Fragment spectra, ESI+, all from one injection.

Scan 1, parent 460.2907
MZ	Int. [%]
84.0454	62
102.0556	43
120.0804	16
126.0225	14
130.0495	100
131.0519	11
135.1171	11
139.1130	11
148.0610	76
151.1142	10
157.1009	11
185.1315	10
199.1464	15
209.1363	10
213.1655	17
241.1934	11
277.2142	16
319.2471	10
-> Ion formula probably C23H42NO8+. RT 274 s.
Peak assignments: 319.2471 C17H35O5+; 185.1315 C14H17+; 157.1009 C12H13+; 148.0610 C5H10NO4+; 135.1171 C10H15+; 130.0495 C5H8NO3+; 120.0804 C8H10N+; 102.0556 C4H8NO2+

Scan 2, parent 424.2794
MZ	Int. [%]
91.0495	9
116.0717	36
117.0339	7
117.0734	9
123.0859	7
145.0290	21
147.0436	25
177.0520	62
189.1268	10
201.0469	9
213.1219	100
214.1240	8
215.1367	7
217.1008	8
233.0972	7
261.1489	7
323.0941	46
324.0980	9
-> No formula scored well. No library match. RT 279 s.

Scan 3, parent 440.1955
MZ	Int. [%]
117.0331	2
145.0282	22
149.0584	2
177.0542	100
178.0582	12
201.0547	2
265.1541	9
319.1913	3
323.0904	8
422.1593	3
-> Reads as metal adduct ion. RT 280 s.

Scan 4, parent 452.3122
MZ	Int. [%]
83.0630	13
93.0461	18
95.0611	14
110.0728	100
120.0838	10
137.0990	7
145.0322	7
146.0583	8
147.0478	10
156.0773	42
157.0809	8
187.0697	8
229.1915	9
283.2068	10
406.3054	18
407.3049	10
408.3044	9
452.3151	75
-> Losses from the precursor: CH2O2 to 406.3054. No formula scored well. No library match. RT 284 s.

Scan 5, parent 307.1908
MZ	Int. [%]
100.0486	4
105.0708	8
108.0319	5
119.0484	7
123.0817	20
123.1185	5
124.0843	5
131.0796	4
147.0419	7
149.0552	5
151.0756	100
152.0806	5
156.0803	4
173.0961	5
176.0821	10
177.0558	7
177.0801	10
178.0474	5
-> Likely formula C18H26O4 ([M+H]+, ion C18H27O4+). RT 286 s.
Possible structures for C18H26O4 [M+H]+ (probability): 5'-Carboxy-gamma-chromanol, Cc1c(O)cc2c(c1C)OC(C)(CCCC(C)C(=O)O)CC2, p=22%; not listed, p=78%
Peak assignments: 176.0821 C11H12O2+•; 173.0961 C12H13O+; 151.0756 C9H11O2+; 119.0484 C8H7O+

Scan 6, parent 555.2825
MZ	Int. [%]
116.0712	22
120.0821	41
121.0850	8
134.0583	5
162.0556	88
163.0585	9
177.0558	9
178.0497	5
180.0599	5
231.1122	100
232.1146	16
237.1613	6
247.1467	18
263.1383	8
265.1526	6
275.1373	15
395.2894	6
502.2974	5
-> Likely formula C29H38N4O7 ([M+H]+, ion C29H39N4O7+). RT 290 s.
Possible structures for C29H38N4O7 [M+H]+ (probability): CC(C)CC(N)C(=O)NC(C(=O)NC(Cc1ccccc1)C(=O)N1CCCC1C(=O)O)C(O)c1ccc(O)cc1 (in silico), p=14%; CC(C)CC(NC(=O)C(N)C(O)c1ccc(O)cc1)C(=O)NC(Cc1ccccc1)C(=O)N1CCCC1C(=O)O (in silico), p=3%; not listed, p=83%
Peak assignments: 263.1383 C14H19N2O3+; 231.1122 C13H15N2O2+; 178.0497 C9H8NO3+; 162.0556 C9H8NO2+; 116.0712 C5H10NO2+

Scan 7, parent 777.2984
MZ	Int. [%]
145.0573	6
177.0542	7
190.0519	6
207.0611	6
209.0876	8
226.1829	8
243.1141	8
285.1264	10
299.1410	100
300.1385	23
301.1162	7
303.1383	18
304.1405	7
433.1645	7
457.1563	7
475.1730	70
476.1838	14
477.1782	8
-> Ion formula probably C39H45N4O13+. This scan alone may not settle the call. RT 293 s.
Peak assignments: 457.1563 C18H25N4O10+; 299.1410 C20H17N3+•; 285.1264 C21H17O+; 209.0876 C5H13N4O5+; 207.0611 C6H11N2O6+; 177.0542 C10H9O3+

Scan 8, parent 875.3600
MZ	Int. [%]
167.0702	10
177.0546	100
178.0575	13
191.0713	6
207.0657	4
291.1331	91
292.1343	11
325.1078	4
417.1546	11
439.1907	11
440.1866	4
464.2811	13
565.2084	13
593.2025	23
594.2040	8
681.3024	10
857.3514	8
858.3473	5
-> Ion formula probably C46H55N2O15+. RT 295 s.
Peak assignments: 857.3514 C46H53N2O14+ (loss of H2O); 593.2025 C32H33O11+; 440.1866 C28H26NO4+; 417.1546 C22H25O8+; 325.1078 C19H17O5+; 291.1331 C15H19N2O4+; 177.0546 C10H9O3+; 167.0702 C9H11O3+

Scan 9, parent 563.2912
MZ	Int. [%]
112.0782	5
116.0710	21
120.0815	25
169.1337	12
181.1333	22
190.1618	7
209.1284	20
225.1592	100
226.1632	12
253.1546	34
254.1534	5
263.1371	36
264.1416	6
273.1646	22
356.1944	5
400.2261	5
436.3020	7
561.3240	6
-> Ion formula probably C28H43N4O6S+. RT 295 s.
Peak assignments: 273.1646 C21H21+; 253.1546 C13H21N2O3+; 225.1592 C12H21N2O2+; 209.1284 C11H17N2O2+; 190.1618 C10H24NS+; 181.1333 C10H17N2O+; 169.1337 C9H17N2O+; 120.0815 C8H10N+; 116.0710 C5H10NO2+

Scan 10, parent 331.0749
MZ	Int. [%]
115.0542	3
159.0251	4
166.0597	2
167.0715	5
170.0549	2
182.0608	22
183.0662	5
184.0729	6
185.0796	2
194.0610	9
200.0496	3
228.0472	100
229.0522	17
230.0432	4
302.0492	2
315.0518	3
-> Ion formula probably C16H15N2O4S+. RT 297 s.
Peak assignments: 228.0472 C13H10NOS+

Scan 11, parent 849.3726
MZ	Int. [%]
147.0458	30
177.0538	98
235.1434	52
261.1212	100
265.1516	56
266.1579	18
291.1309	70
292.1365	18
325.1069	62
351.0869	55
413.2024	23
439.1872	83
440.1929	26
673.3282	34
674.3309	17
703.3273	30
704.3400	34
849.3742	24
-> Likely formula C47H52N4O11 ([M+H]+, ion C47H53N4O11+). RT 298 s.
Peak assignments: 849.3742 C47H53N4O11+ precursor; 673.3282 C42H45N2O6+; 439.1872 C24H27N2O6+; 235.1434 C13H19N2O2+; 177.0538 C10H9O3+

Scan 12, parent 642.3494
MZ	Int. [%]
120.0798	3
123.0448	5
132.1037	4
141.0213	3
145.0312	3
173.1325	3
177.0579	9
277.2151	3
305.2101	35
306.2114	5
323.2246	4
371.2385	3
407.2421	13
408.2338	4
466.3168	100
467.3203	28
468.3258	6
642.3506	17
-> Likely formula C32H51NO12 ([M+H]+, ion C32H52NO12+). RT 299 s.
Possible structures for C32H51NO12 [M+H]+ (probability): C[N+](C)(C)CC(CC(=O)[O-])OC(=O)CCCCCCCCCCCCc1cc(O)cc(OC2OC(C(=O)O)C(O)C(O)C2O)c1 (in silico), p=16%; not listed, p=84%
Peak assignments: 642.3506 C32H52NO12+ precursor; 466.3168 C26H44NO6+; 407.2421 C23H35O6+; 305.2101 C19H29O3+; 123.0448 C7H7O2+

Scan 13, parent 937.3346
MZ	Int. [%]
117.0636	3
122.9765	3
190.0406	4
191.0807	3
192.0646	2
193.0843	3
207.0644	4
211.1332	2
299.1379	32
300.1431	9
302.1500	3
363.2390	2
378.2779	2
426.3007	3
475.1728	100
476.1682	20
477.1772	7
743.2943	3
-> [M+H]+ of C45H52N4O18; a weak lead is Bilirubin diglucuronide, C=CC1=C(C)C(=Cc2[nH]c(Cc3[nH]c(C=C4NC(=O)C(C)=C4C=C)c(C)c3CCC(=O)OC3OC(C(=O)O)C(O)C(O)C3O)c(CCC(=O)OC3OC(C(=O)O)C(O)C(O)C3O)c2C)NC1=O or something close to it. RT 301 s.
Possible structures for C45H52N4O18 [M+H]+ (probability): Bilirubin diglucuronide, C=CC1=C(C)C(=Cc2[nH]c(Cc3[nH]c(C=C4NC(=O)C(C)=C4C=C)c(C)c3CCC(=O)OC3OC(C(=O)O)C(O)C(O)C3O)c(CCC(=O)OC3OC(C(=O)O)C(O)C(O)C3O)c2C)NC1=O, p=30%; C=CC1=C(C)C(OC(=O)C2OC(O)C(O)C(O)C2O)=NC1=Cc1[nH]c(Cc2[nH]c(C=C3N=C(OC(=O)C4OC(O)C(O)C(O)C4O)C(C=C)=C3C)c(C)c2CCC(=O)O)c(CCC(=O)O)c1C, p=4%; not listed, p=66%
Peak assignments: 299.1379 C17H19N2O3+

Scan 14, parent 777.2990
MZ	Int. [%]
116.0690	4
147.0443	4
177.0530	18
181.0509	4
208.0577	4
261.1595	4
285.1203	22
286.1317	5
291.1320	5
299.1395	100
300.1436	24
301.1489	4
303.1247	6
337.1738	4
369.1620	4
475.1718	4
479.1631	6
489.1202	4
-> Likely formula C39H44N4O13 ([M+H]+, ion C39H45N4O13+). This scan alone may not settle the call. RT 303 s.
Peak assignments: 475.1718 C23H27N2O9+; 303.1247 C18H15N4O+; 299.1395 C17H19N2O3+; 261.1595 C15H21N2O2+; 177.0530 C8H7N3O2+•

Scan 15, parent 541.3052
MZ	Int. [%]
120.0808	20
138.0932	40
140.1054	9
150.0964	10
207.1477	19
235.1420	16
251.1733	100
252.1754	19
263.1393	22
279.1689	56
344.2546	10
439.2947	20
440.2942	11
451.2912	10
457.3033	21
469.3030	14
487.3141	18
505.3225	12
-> By mass alone: 120.0808 C8H10N+. Commonly read as 120.0808 (phenylalanine immonium), though other structures fit. No formula scored well. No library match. RT 305 s.

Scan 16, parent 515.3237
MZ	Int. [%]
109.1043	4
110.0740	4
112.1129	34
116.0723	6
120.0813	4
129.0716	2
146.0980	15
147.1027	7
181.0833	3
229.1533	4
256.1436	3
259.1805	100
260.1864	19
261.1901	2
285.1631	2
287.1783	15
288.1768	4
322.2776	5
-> Ion formula probably C28H43N4O5+. This scan alone may not settle the call. RT 307 s.
Possible structures for C28H42N4O5 [M+H]+ (probability): CC(C)CC1NCCN(C(Cc2ccccc2)C(=O)N2CCC(CC(N)=O)C2C(=O)OC(C)(C)C)C1=O, p=13%; not listed, p=87%
Peak assignments: 259.1805 C16H23N2O+; 112.1129 C7H14N+

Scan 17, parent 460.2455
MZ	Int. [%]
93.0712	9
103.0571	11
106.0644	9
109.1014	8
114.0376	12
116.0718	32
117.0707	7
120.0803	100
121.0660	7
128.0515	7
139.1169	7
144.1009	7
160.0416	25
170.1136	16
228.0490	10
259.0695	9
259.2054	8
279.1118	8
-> Ion formula probably C25H30N7O2+. RT 308 s.
Peak assignments: 279.1118 C17H15N2O2+; 144.1009 C7H14NO2+; 120.0803 C8H10N+; 117.0707 C9H9+; 109.1014 C8H13+; 106.0644 C7H8N+

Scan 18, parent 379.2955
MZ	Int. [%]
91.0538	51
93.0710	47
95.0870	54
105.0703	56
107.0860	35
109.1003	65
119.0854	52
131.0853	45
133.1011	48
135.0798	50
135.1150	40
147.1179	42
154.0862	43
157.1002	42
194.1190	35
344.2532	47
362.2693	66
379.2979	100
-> Losses from the precursor: NH3 to 362.2693. By mass alone: 154.0862 C8H12NO2+, 133.1011 C10H13+, 131.0853 C10H11+, 119.0854 C9H11+, 107.0860 C8H11+, 105.0703 C8H9+, 91.0538 C7H7+. Commonly read as 91.0538 (benzyl or tropylium), though other structures fit. No formula scored well. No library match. RT 312 s.

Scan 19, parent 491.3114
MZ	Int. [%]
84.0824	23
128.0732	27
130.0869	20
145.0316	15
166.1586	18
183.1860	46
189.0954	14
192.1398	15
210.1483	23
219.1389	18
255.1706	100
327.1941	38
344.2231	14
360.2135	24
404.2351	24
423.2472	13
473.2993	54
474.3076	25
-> Ion formula probably C27H43N2O6+. RT 312 s.
Peak assignments: 474.3076 C27H42N2O5+•; 473.2993 C27H41N2O5+ (loss of H2O); 423.2472 C22H35N2O6+ (loss of C5H8); 404.2351 C27H32O3+•; 344.2231 C21H30NO3+; 327.1941 C21H27O3+; 255.1706 C13H23N2O3+; 210.1483 C12H20NO2+; 183.1860 C11H23N2+; 166.1586 C11H20N+; 130.0869 C6H12NO2+

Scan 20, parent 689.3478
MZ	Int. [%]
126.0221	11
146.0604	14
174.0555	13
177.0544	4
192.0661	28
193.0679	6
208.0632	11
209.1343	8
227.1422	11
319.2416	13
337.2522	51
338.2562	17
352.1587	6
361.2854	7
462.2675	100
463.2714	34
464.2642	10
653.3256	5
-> Ion formula probably C36H53N2O9S+. RT 318 s.
Possible structures for C36H52N2O9S [M+H]+ (probability): CC(CCC(=O)NCCS(=O)(=O)O)C1CCC2C3C(O)CC4CC(OC(=O)CC5C(=O)Nc6ccccc65)CCC4(C)C3CC(O)C12C (in silico), p=16%; not listed, p=84%
Peak assignments: 653.3256 C36H49N2O7S+ (loss of 2 H2O); 464.2642 C25H38NO7+; 361.2854 C22H37N2O2+; 227.1422 C16H19O+; 208.0632 C7H14NO4S+; 192.0661 C10H10NO3+; 177.0544 C10H9O3+; 174.0555 C10H8NO2+; 146.0604 C9H8NO+; 126.0221 C2H8NO3S+

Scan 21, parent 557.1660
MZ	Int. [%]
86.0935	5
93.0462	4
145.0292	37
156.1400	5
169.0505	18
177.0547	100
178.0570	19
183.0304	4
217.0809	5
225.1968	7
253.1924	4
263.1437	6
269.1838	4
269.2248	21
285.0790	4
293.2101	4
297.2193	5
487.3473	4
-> Ion formula probably C28H29O12+. This scan alone may not settle the call. RT 319 s.
Peak assignments: 263.1437 C19H19O+; 177.0547 C10H9O3+; 145.0292 C9H5O2+

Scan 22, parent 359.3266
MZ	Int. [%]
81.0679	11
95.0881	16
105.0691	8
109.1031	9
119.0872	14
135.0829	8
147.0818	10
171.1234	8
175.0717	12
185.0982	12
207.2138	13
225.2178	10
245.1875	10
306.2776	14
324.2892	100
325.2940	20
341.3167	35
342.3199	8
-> Ion formula probably C20H43N2O3+. RT 320 s.
Peak assignments: 341.3167 C20H41N2O2+ (loss of H2O); 324.2892 C20H38NO2+ (loss of H2O + NH3); 306.2776 C20H36NO+ (loss of 2 H2O + NH3); 105.0691 C8H9+

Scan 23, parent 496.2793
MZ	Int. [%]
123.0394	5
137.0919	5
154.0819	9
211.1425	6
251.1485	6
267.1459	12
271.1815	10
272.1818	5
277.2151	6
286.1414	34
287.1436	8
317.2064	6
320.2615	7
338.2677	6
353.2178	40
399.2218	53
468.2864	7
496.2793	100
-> Likely formula C26H39N3O5 ([M+Na]+, ion C26H39N3NaO5+). Another ion of the same compound would help confirm this. RT 320 s.
Peak assignments: 496.2793 C26H39N3NaO5+ precursor; 317.2064 C15H29N2O5+; 286.1414 C15H21NNaO3+; 277.2151 C18H29O2+; 272.1818 C12H27NNaO4+; 267.1459 C15H20N2NaO+; 211.1425 C9H20N2NaO2+; 154.0819 C3H12N3O4+; 137.0919 C4H13N2O3+; 123.0394 C2H7N2O4+

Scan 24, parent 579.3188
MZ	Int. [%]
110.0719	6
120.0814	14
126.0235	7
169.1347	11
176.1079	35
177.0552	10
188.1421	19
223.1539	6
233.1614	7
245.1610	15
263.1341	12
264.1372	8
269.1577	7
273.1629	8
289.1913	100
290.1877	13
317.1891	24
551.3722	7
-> Likely formula C32H42N4O6 ([M+H]+, ion C32H43N4O6+). This scan alone may not settle the call. RT 321 s.
Peak assignments: 317.1891 C23H25O+; 290.1877 C18H26O3+•; 289.1913 C17H25N2O2+; 273.1629 C21H21+; 264.1372 C18H18NO+; 263.1341 C9H19N4O5+; 245.1610 C10H21N4O3+; 233.1614 C9H21N4O3+; 223.1539 C10H23O5+; 177.0552 C10H9O3+; 120.0814 C8H10N+; 110.0719 C5H8N3+

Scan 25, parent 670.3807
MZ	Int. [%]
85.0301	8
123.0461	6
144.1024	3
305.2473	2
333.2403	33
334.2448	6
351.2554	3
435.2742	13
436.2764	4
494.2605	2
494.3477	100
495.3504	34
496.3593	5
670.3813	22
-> Likely formula C34H55NO12 ([M+H]+, ion C34H56NO12+). RT 324 s.
Possible structures for C34H55NO12 [M+H]+ (probability): C[N+](C)(C)CC(CC(=O)[O-])OC(=O)CCCCCCCCCCCCCCc1cc(O)cc(OC2OC(C(=O)O)C(O)C(O)C2O)c1 (in silico), p=22%; not listed, p=78%
Peak assignments: 670.3813 C34H56NO12+ precursor; 494.3477 C28H48NO6+; 435.2742 C25H39O6+

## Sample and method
Species: Mus musculus
Mass spectrometer: maXis
Preparation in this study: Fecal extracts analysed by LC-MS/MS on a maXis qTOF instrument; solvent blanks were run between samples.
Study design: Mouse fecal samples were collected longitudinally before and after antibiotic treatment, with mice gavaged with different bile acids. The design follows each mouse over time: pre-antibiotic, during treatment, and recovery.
Time: week 1
Material: feces
Method: maXis qTOF, LC-MS/MS
Treatment: antibiotics (ampicillin, vancomycin, neomycin, metronidazole) and bile acid gavage
Project: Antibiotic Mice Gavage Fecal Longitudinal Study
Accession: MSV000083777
